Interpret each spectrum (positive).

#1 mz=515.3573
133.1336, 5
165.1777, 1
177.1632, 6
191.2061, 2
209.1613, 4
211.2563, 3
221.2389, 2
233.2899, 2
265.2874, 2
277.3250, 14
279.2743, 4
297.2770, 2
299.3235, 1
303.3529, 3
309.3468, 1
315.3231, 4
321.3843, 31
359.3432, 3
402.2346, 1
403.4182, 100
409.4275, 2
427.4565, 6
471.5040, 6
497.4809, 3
Ion formula C28H51O8+; adduct and structure open. This scan alone may not settle the call. Much of the strong signal is not assigned to this ion. tR 14.6 min.

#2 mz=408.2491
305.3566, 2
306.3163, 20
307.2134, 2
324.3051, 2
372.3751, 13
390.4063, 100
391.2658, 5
Tentative composition C21H34N3O5+. This scan alone may not settle the call. Much of the strong signal is not assigned to this ion. tR 14.6 min.

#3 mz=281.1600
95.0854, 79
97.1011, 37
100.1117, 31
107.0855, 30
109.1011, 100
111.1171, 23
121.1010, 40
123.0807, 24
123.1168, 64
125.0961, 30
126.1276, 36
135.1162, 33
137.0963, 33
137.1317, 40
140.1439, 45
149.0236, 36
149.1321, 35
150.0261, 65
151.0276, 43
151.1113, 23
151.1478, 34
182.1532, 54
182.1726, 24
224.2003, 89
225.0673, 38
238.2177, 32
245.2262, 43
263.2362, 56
Low-mass fragments fit 151.1478 C11H19+, 149.1321 C11H17+, 140.1439 C9H18N+, 126.1276 C8H16N+, 121.1010 C9H13+, 111.1171 C8H15+, 100.1117 C6H14N+, 97.1011 C7H13+. tR 14.6 min.

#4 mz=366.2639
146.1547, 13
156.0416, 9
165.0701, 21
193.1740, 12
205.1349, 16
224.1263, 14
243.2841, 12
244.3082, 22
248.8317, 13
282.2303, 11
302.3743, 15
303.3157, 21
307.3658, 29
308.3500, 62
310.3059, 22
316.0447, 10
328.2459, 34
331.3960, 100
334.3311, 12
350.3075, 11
Ion formula C21H36NO4+; adduct and structure open. This scan alone may not settle the call. Much of the strong signal is not assigned to this ion. tR 14.7 min.

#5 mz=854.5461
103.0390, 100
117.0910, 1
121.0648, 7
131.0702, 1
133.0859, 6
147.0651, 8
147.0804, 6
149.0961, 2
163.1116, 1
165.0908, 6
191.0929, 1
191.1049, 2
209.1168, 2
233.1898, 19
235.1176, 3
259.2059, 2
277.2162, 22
[M+NH4]+ of C42H76O16; a weak lead is CCCCCCCCc1ccc(OCCOCCOCCOCCOCCOCCOCCOCCOCCOCCOCCOCCOCCOCC(=O)O)cc1 or something close to it. (p = 0.51). tR 14.7 min.
Ranked candidates for C42H76O16 [M+NH4]+: 30% CCCCCCCCc1ccc(OCCOCCOCCOCCOCCOCCOCCOCCOCCOCCOCCOCCOCCOCC(=O)O)cc1 | 12% CC(C)(C)CC(C)(C)c1ccc(OCCOCCOCCOCCOCCOCCOCCOCCOCCOCCOCCOCCOCCOCC(=O)O)cc1 (in silico) | 58% something else
Fragment ions: m/z 277.2162 C18H29O2+ | m/z 233.1898 C16H25O+ | m/z 165.0908 C10H13O2+ | m/z 147.0804 C10H11O+ | m/z 147.0651 C6H11O4+ | m/z 133.0859 C6H13O3+ | m/z 121.0648 C8H9O+ | m/z 103.0390 C4H7O3+

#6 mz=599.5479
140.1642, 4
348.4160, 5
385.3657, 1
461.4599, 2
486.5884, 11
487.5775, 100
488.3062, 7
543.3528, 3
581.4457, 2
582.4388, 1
Tentative composition C35H67N8+. This scan alone may not settle the call. Much of the strong signal is not assigned to this ion. tR 14.7 min.

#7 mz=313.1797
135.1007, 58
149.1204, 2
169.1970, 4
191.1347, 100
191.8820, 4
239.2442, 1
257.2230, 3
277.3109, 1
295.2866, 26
Ion formula C20H25O3+; adduct and structure open. This scan alone may not settle the call. Much of the strong signal is not assigned to this ion. tR 14.8 min.

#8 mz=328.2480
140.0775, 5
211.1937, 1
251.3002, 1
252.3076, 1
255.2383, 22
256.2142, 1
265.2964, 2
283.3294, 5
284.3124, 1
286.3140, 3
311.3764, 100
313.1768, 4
Ion formula C18H34NO4+; adduct and structure open. This scan alone may not settle the call. Much of the strong signal is not assigned to this ion. tR 14.8 min.

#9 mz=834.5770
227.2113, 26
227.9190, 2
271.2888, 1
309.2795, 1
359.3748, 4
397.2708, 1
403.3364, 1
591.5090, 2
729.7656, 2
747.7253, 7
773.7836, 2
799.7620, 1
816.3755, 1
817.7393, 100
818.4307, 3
Tentative composition C40H84NO16+. This scan alone may not settle the call. Much of the strong signal is not assigned to this ion. tR 14.8 min.

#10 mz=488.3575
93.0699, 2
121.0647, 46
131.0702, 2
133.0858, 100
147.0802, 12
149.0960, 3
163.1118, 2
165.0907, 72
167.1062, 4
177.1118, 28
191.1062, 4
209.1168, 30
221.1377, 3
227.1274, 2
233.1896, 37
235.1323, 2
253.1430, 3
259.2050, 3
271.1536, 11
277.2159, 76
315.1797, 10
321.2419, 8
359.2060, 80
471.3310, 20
[M+NH4]+ of C26H46O7, probably CC(C)(C)CC(C)(C)c1ccc(OCCOCCOCCOCCOCCOCCO)cc1. Class: Benzene and substituted derivatives. (p = 0.73). tR 14.8 min.
Ranked candidates for C26H46O7 [M+NH4]+: 73% CC(C)(C)CC(C)(C)c1ccc(OCCOCCOCCOCCOCCOCCO)cc1 | 27% something else
Fragment ions: m/z 471.3310 C26H47O7+ loss of NH3 | m/z 359.2060 C18H31O7+ from *c1ccc(OCCOCCOCCOCCOCCOCCO)cc1 | m/z 315.1797 C16H27O6+ loss of C10H23NO | m/z 271.1536 C14H23O5+ | m/z 233.1896 C16H25O+ from *CCOc1ccc(C(C)(C)CC(C)(C)C)cc1 | m/z 209.1168 C12H17O3+ | m/z 191.1062 C12H15O2+ | m/z 165.0907 C10H13O2+ | m/z 147.0802 C10H11O+ | m/z 121.0647 C8H9O+

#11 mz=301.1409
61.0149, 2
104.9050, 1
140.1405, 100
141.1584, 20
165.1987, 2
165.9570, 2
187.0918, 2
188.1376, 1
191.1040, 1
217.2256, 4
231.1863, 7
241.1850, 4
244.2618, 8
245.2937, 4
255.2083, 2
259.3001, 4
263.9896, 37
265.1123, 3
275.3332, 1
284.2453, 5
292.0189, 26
Tentative composition C16H22NaO4+. This scan alone may not settle the call. tR 14.9 min.

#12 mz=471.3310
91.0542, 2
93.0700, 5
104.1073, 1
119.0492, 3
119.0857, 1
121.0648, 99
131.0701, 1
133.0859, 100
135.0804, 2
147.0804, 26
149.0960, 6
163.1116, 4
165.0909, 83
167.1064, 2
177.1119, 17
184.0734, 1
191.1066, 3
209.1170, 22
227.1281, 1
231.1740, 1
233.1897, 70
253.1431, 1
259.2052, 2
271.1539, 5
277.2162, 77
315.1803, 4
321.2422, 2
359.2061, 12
[M+H]+ of C26H46O7; best candidate, uncertain: CC(C)(C)CC(C)(C)c1ccc(OCCOCCOCCOCCOCCOCCO)cc1. (p = 0.67). tR 14.9 min.
Ranked candidates for C26H46O7 [M+H]+: 67% CC(C)(C)CC(C)(C)c1ccc(OCCOCCOCCOCCOCCOCCO)cc1 | 33% something else
Fragment ions: m/z 359.2061 C18H31O7+ loss of C8H16 | m/z 315.1803 C16H27O6+ loss of C10H20O | m/z 277.2162 C18H29O2+ loss of C8H18O5 | m/z 271.1539 C14H23O5+ | m/z 233.1897 C16H25O+ | m/z 209.1170 C12H17O3+ | m/z 165.0909 C10H13O2+ | m/z 149.0960 C10H13O+ | m/z 147.0804 C10H11O+ | m/z 121.0648 C8H9O+ | m/z 93.0700 C7H9+

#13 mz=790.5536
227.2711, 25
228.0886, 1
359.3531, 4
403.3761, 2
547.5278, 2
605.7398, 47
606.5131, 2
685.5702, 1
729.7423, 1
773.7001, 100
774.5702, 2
Tentative composition C38H80NO15+. This scan alone may not settle the call. Much of the strong signal is not assigned to this ion. tR 14.9 min.

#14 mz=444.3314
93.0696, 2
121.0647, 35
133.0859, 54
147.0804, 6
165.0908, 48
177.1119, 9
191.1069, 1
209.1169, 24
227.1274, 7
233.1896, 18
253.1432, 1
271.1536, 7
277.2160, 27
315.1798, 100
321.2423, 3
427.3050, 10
[M+NH4]+ of C24H42O6, probably CC(C)(C)CC(C)(C)c1ccc(OCCOCCOCCOCCOCCO)cc1. Class: Benzene and substituted derivatives. (p = 0.71). tR 15.0 min.
Ranked candidates for C24H42O6 [M+NH4]+: 71% CC(C)(C)CC(C)(C)c1ccc(OCCOCCOCCOCCOCCO)cc1 | 4% CCCCCC(C)(C)c1ccc(OCCOCCOCCOCCOCCO)cc1 | 25% something else
Fragment ions: m/z 427.3050 C24H43O6+ loss of NH3 | m/z 315.1798 C16H27O6+ from *c1ccc(OCCOCCOCCOCCOCCO)cc1 | m/z 271.1536 C14H23O5+ loss of C10H23NO | m/z 233.1896 C16H25O+ from *CCOc1ccc(C(C)(C)CC(C)(C)C)cc1 | m/z 227.1274 C12H19O4+ | m/z 209.1169 C12H17O3+ | m/z 165.0908 C10H13O2+ | m/z 147.0804 C10H11O+ | m/z 121.0647 C8H9O+

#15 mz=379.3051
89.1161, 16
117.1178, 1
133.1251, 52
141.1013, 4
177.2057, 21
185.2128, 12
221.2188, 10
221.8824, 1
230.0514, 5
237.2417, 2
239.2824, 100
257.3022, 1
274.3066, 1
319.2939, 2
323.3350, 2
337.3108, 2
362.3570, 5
Ion formula C20H43O6+; adduct and structure open. This scan alone may not settle the call. Much of the strong signal is not assigned to this ion. tR 15.0 min.

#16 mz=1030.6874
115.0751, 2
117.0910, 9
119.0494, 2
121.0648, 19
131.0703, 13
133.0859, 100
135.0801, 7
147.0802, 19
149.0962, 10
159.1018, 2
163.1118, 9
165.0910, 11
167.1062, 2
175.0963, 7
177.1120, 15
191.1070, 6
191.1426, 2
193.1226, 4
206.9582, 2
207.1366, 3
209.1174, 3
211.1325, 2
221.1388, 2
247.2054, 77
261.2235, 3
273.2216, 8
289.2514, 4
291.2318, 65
[M+NH4]+ of C51H96O19; best candidate, uncertain: CCCCCCCCCc1ccc(OCCOCCOCCOCCOCCOCCOCCOCCOCCOCCOCCOCCOCCOCCOCCOCCOCCOCCO)cc1. (p = 0.67). tR 15.1 min.
Ranked candidates for C51H96O19 [M+NH4]+: 67% CCCCCCCCCc1ccc(OCCOCCOCCOCCOCCOCCOCCOCCOCCOCCOCCOCCOCCOCCOCCOCCOCCOCCO)cc1 | 33% something else
Fragment ions: m/z 291.2318 C19H31O2+ | m/z 289.2514 C20H33O+ | m/z 273.2216 C19H29O+ | m/z 247.2054 C17H27O+ | m/z 191.1070 C12H15O2+ | m/z 177.1120 C8H17O4+ | m/z 175.0963 C8H15O4+ | m/z 165.0910 C10H13O2+ | m/z 163.1118 C11H15O+ | m/z 149.0962 C10H13O+ | m/z 147.0802 C10H11O+ | m/z 135.0801 C9H11O+ | m/z 133.0859 C6H13O3+ | m/z 131.0703 C6H11O3+ | m/z 121.0648 C8H9O+ | m/z 117.0910 C6H13O2+

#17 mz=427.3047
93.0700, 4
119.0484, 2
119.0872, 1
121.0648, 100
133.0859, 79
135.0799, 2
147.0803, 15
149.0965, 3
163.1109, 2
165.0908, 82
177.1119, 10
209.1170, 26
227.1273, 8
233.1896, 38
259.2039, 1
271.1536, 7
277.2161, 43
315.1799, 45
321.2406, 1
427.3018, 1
[M+H]+ of C24H42O6; best candidate, uncertain: CC(C)(C)CC(C)(C)c1ccc(OCCOCCOCCOCCOCCO)cc1. Class: Benzene and substituted derivatives. (p = 0.69). tR 15.1 min.
Ranked candidates for C24H42O6 [M+H]+: 69% CC(C)(C)CC(C)(C)c1ccc(OCCOCCOCCOCCOCCO)cc1 | 4% CCCCCC(C)(C)c1ccc(OCCOCCOCCOCCOCCO)cc1 | 27% something else
Fragment ions: m/z 427.3018 precursor | m/z 315.1799 C16H27O6+ loss of C8H16 | m/z 277.2161 C18H29O2+ loss of C6H14O4 | m/z 271.1536 C14H23O5+ loss of C10H20O | m/z 233.1896 C16H25O+ loss of C8H18O5 | m/z 227.1273 C12H19O4+ | m/z 209.1170 C12H17O3+ | m/z 165.0908 C10H13O2+ | m/z 147.0803 C10H11O+ | m/z 121.0648 C8H9O+ | m/z 93.0700 C7H9+

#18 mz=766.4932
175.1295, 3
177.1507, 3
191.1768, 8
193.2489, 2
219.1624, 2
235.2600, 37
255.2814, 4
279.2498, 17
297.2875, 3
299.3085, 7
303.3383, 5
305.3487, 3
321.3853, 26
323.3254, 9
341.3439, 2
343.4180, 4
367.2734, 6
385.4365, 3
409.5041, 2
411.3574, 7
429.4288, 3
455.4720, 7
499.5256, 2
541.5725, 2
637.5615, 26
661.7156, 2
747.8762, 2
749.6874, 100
Ion formula C38H72NO14+; adduct and structure open. This scan alone may not settle the call. Much of the strong signal is not assigned to this ion. tR 15.1 min.

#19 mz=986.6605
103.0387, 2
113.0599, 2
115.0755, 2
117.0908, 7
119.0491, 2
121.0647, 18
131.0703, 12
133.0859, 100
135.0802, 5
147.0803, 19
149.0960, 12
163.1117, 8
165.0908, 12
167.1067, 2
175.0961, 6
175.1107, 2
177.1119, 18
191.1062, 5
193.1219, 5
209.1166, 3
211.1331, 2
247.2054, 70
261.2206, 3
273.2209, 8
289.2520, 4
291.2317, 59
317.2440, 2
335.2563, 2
[M+NH4]+ of C49H92O18; best candidate, uncertain: CCCCCCCCCc1ccc(OCCOCCOCCOCCOCCOCCOCCOCCOCCOCCOCCOCCOCCOCCOCCOCCOCCO)cc1. (p = 0.60). tR 15.1 min.
Ranked candidates for C49H92O18 [M+NH4]+: 60% CCCCCCCCCc1ccc(OCCOCCOCCOCCOCCOCCOCCOCCOCCOCCOCCOCCOCCOCCOCCOCCOCCO)cc1 | 40% something else
Fragment ions: m/z 291.2317 C19H31O2+ | m/z 273.2209 C19H29O+ | m/z 247.2054 C17H27O+ | m/z 193.1219 C12H17O2+ | m/z 191.1062 C12H15O2+ | m/z 177.1119 C8H17O4+ | m/z 175.0961 C8H15O4+ | m/z 165.0908 C10H13O2+ | m/z 163.1117 C11H15O+ | m/z 149.0960 C10H13O+ | m/z 147.0803 C10H11O+ | m/z 135.0802 C9H11O+ | m/z 133.0859 C6H13O3+ | m/z 131.0703 C6H11O3+ | m/z 121.0647 C8H9O+ | m/z 117.0908 C6H13O2+

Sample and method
Organism or sample type: Homo sapiens
Acquired on: LTQ Orbitrap Velos
Preparation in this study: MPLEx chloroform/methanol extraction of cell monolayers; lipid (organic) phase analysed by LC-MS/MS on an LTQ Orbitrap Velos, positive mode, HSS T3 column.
Sample: material: primary human airway epithelial cells; time: 48 h; method: lipidomics LC-MS/MS positive mode, HSS T3 column, LTQ Orbitrap Velos; treatment: mock infection
Study: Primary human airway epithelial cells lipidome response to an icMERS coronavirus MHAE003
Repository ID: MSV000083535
